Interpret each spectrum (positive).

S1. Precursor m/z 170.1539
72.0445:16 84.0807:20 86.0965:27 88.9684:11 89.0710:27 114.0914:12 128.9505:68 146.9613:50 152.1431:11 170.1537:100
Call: Ion formula C10H20NO+; adduct and structure open. Retention time: 52 s.

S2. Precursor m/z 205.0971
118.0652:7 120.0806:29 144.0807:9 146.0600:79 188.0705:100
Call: Tentatively 2-(1H-indol-3-ylmethylamino)acetic acid, O=C(O)CNCc1c[nH]c2ccccc12 or a related isomer (C11H12N2O2, [M+H]+). Class: Indoles and derivatives. Confidence 0.56. Retention time: 53 s.
Chance of each structure for C11H12N2O2 [M+H]+: Tryptophan, NC(Cc1c[nH]c2ccccc12)C(=O)O (0.30) | 2-(1H-indol-3-ylmethylamino)acetic acid, O=C(O)CNCc1c[nH]c2ccccc12 (0.07) | other (0.63)
Peak formulas, by exact mass: 188.0705: C11H10NO2+ | 146.0600: C9H8NO+ | 144.0807: C10H10N+ | 120.0806: C8H10N+ | 118.0652: C8H8N+

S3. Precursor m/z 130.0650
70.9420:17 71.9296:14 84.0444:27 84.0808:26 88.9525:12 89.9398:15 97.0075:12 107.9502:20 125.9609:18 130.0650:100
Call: Tentative composition C9H8N+. May be an in-source fragment. Some main peaks are unassigned, so the spectrum may be mixed. Retention time: 56 s.

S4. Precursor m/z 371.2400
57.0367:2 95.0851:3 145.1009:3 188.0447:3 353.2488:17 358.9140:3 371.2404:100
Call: By mass alone: 145.1009 C11H13+, 95.0851 C7H11+. Retention time: 220 s.

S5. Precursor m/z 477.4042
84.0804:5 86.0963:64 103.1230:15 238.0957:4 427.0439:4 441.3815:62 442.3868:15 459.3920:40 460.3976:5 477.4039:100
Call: Ion C29H53N2O3+, likely [M+H]+ of C29H52N2O3; structure open. Retention time: 280 s.

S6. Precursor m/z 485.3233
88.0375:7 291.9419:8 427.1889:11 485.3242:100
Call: Tentative composition C28H46NaO5+. This ion alone may not settle the call. Retention time: 297 s.

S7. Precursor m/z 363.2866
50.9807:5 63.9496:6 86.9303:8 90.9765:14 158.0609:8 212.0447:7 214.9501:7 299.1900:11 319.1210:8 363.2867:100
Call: Tentative composition C21H40NaO3+. This ion alone may not settle the call. Retention time: 466 s.

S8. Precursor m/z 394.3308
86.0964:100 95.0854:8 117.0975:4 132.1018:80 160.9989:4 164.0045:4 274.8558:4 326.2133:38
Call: Likely the lipid FA 18:2 amide of leucine (C24H43NO3, [M+H]+). Confidence 0.76. Retention time: 473 s.
Peak formulas, by exact mass: 132.1018: C6H14NO2+ | 95.0854: C7H11+ | 86.0964: C5H12N+

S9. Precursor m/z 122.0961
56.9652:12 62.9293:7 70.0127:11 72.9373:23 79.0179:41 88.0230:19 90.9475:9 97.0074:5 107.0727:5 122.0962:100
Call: Tentative composition C8H12N+. This spectrum alone may not be enough to confirm it. Retention time: 724 s.

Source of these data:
Species: Rattus norvegicus
MS platform: Q Exactive
Preparation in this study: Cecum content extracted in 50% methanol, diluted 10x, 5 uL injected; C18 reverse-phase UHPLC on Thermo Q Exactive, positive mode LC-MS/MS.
Setting: site NY
Method: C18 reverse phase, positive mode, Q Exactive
Extract: 50% MeOH
Material: cecum
Title: CMI - SEED - Cecum Metabolomics
